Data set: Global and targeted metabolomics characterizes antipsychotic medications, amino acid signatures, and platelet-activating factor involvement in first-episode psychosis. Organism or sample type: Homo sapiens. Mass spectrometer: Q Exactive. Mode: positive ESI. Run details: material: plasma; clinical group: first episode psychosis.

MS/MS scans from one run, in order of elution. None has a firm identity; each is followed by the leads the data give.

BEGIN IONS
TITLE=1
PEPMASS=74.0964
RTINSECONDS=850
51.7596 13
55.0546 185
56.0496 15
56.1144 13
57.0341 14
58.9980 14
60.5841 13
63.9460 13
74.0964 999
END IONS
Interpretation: Ion formula probably C4H12N+.

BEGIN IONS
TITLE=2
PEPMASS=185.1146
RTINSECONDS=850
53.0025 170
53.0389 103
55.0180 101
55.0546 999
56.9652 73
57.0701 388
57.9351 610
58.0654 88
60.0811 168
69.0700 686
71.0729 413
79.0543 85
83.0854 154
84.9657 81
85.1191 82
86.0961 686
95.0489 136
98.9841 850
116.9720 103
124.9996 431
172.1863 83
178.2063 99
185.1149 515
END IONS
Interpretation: By mass alone: 60.0811 C3H10N+, 57.0701 C4H9+.

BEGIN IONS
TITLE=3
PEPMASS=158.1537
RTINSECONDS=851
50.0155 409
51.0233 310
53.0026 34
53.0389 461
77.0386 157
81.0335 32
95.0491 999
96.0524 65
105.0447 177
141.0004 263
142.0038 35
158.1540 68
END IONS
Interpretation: No confident match or formula.
